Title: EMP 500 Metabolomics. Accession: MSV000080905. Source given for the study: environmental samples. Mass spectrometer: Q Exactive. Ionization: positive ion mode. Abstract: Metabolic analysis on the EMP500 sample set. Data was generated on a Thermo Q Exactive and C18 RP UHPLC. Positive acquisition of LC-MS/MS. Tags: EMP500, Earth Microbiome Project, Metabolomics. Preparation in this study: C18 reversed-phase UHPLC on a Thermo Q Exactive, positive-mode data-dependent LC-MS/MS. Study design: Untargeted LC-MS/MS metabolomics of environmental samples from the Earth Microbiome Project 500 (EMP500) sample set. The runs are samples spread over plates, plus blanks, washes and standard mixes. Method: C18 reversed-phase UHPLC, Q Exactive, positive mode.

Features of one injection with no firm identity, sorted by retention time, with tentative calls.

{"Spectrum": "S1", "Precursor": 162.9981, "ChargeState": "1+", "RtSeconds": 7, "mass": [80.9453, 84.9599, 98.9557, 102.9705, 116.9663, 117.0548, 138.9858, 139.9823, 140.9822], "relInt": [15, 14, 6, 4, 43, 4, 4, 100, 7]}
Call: Reads as inorganic or metal-containing ion. Confidence 0.80.

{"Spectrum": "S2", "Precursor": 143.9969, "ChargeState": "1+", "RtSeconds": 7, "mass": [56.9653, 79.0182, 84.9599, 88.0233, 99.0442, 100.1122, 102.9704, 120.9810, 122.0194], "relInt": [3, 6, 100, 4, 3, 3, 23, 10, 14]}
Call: Reads as inorganic or metal-containing ion. Confidence 0.80.

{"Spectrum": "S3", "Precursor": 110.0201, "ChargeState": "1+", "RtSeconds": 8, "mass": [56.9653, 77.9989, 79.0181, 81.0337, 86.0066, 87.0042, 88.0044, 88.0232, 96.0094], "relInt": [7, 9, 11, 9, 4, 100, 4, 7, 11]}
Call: Probably not a sample metabolite as such: magnesium adduct ion, MgC2H4N3O+. This scan alone may not settle the call. Confidence 0.90.

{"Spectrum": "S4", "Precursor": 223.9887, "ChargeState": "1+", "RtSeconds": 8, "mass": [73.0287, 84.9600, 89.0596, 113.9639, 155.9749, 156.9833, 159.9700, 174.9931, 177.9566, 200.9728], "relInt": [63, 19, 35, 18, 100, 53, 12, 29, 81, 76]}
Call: Reads as inorganic or metal-containing ion. Confidence 0.80.

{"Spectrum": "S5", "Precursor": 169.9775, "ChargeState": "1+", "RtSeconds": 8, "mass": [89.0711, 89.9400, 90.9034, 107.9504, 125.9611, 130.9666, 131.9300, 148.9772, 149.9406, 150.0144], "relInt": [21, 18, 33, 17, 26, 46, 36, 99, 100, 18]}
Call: Reads as inorganic or metal-containing ion. Confidence 0.80.

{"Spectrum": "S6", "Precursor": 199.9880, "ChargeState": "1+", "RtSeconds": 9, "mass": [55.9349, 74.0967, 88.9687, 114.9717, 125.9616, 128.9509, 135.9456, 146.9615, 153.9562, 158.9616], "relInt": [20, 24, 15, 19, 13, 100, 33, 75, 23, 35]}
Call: Reads as inorganic or metal-containing ion. Confidence 0.80.

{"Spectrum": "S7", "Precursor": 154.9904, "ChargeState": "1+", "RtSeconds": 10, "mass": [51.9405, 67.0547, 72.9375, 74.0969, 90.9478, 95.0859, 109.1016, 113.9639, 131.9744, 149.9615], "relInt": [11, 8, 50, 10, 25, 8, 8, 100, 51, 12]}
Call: Reads as inorganic or metal-containing ion. Confidence 0.80.

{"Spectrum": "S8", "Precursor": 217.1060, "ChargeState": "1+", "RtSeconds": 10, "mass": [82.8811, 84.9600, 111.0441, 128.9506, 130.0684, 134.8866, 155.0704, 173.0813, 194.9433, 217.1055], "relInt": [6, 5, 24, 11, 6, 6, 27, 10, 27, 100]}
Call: Ion formula probably C9H14N4NaO+.

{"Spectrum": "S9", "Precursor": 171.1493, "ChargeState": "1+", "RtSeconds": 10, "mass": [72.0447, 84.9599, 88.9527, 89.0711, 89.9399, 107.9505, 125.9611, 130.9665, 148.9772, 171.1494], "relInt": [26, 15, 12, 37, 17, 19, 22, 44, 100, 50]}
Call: Ion formula probably C9H19N2O+. Some main peaks are unassigned, so the spectrum may be mixed.

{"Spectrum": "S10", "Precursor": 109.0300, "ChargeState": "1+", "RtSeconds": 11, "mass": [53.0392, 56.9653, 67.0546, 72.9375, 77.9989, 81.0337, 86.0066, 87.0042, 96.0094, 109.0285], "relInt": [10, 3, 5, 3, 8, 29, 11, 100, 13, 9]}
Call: Small ions: 81.0337 C5H5O+, 53.0392 C4H5+. No confident formula. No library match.

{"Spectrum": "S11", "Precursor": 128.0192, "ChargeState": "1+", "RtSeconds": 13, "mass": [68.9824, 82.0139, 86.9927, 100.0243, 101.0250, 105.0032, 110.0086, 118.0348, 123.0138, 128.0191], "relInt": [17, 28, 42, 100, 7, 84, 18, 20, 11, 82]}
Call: Probably not a sample metabolite as such: magnesium adduct ion, MgC3H6NO3+. Confidence 0.73.

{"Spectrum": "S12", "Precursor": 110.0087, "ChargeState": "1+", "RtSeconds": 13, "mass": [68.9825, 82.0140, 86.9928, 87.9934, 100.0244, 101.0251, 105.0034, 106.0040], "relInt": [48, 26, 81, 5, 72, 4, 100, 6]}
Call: Probably not a sample metabolite as such: magnesium adduct ion, MgC3H4NO2+. Confidence 0.96.

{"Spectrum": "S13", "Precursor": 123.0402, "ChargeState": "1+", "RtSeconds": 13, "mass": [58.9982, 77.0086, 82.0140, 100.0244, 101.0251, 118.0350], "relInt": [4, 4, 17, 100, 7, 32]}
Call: Probably not a sample metabolite as such: magnesium adduct ion, MgC4H7N2O+. Confidence 0.89.

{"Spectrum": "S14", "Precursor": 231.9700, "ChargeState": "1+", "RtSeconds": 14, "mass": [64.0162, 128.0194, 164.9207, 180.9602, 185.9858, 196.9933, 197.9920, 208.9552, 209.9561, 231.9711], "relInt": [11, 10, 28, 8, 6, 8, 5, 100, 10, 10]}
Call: Reads as inorganic or metal-containing ion. Confidence 0.80.

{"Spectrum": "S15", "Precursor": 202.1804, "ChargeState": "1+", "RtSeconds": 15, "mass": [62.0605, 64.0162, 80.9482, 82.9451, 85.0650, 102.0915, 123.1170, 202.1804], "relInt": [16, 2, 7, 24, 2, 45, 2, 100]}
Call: Likely 4-Hydroxy-1-(2-hydroxyethyl)-2,2,6,6-tetramethylpiperidine, CC1(C)CC(O)CC(C)(C)N1CCO (C11H23NO2, [M+H]+). Confidence 0.75.
Candidates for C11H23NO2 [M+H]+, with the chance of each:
- 4-Hydroxy-1-(2-hydroxyethyl)-2,2,6,6-tetramethylpiperidine, CC1(C)CC(O)CC(C)(C)N1CCO, p=0.75
- 1-(2-hydroxyethyl)-2,2,5,6-tetramethylpiperidin-4-ol, CC1C(O)CC(C)(C)N(CCO)C1C, p=0.04
- 1-(2-hydroxyethyl)-2,2,5,5-tetramethylpiperidin-4-ol, CC1(C)CN(CCO)C(C)(C)CC1O, p=0.04
- none of these, p=0.17
Assigned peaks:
- 202.1804 = C11H24NO2+ precursor
- 123.1170 = C9H15+ (loss of C2H9NO2)
- 102.0915 = C5H12NO+
- 85.0650 = C5H9O+
- 62.0605 = C2H8NO+

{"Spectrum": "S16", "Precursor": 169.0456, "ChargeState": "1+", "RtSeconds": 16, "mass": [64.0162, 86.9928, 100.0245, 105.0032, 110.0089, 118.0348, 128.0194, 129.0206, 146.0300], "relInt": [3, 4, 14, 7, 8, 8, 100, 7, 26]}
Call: Probably not a sample metabolite as such: magnesium adduct ion, MgC5H9N2O3+. Confidence 0.93.

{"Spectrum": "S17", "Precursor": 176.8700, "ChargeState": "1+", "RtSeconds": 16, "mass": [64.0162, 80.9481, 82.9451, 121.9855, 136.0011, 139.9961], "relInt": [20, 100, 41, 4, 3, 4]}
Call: Reads as inorganic or metal-containing ion. This scan alone may not settle the call. Confidence 0.78.

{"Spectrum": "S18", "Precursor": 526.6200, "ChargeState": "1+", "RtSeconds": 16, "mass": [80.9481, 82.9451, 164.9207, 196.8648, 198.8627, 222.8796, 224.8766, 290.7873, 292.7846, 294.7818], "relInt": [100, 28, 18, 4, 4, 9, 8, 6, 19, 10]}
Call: Reads as inorganic or metal-containing ion. Confidence 0.80.

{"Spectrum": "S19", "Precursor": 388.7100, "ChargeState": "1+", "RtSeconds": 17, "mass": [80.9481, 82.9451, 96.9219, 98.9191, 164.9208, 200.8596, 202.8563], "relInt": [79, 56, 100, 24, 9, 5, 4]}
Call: Reads as inorganic or metal-containing ion. Confidence 0.80.

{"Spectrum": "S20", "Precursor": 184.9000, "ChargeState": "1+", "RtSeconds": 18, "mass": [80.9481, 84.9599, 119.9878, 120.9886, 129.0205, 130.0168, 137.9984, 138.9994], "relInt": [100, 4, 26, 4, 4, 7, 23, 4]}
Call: Reads as inorganic or metal-containing ion. This scan alone may not settle the call. Confidence 0.70.

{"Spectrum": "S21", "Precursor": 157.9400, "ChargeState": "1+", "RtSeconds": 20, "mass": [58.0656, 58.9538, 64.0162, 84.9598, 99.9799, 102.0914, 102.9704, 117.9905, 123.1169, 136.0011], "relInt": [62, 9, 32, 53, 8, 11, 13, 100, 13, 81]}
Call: No confident formula. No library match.

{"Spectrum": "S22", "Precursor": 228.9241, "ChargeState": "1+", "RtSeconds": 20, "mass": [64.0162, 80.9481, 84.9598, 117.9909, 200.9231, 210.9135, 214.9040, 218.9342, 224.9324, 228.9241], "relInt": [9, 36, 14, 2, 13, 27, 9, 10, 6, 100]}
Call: Reads as inorganic or metal-containing ion. Confidence 0.80.

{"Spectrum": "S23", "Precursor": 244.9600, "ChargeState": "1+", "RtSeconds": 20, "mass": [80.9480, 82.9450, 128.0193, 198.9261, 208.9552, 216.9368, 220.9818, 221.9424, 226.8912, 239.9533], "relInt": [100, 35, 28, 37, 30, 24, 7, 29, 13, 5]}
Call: Reads as inorganic or metal-containing ion. Confidence 0.80.

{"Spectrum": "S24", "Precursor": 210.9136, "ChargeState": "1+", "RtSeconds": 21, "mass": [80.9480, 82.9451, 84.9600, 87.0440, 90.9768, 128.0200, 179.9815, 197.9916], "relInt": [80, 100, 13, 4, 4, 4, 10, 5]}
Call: Reads as inorganic or metal-containing ion. Confidence 0.80.

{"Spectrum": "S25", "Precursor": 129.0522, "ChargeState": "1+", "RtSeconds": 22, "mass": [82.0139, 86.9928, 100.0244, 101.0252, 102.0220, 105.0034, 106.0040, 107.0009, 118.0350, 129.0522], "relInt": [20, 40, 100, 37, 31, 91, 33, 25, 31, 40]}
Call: Composition C4H10NaO3+; not identified further. Another ion of the same compound would help confirm this. Some main peaks are unassigned, so the spectrum may be mixed.

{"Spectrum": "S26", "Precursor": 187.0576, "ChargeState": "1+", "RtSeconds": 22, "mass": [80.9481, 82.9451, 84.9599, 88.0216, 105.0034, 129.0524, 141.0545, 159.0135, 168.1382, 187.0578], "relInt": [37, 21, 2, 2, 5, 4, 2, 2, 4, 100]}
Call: Composition C6H12NaO5+; not identified further. Another ion of the same compound would help confirm this.

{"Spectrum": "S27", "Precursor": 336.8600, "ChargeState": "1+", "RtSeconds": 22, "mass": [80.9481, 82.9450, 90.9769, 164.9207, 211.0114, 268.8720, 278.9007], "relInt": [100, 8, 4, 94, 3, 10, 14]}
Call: Reads as inorganic or metal-containing ion. Confidence 0.80.

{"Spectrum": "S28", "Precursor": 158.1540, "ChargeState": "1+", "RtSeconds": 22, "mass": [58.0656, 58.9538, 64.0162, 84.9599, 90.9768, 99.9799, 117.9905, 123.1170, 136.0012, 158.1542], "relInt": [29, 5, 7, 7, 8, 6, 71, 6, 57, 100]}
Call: Ion formula probably C9H20NO+.

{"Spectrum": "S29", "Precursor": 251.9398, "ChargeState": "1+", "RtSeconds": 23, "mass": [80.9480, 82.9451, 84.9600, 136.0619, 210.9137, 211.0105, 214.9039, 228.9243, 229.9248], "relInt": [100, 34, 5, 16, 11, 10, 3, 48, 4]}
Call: Reads as inorganic or metal-containing ion. Confidence 0.80.

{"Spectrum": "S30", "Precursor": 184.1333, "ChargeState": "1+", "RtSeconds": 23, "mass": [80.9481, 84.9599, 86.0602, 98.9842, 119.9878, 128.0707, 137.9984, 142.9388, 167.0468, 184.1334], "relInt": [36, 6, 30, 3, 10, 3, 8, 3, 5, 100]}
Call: Ion formula probably C10H18NO2+. This scan alone may not settle the call.
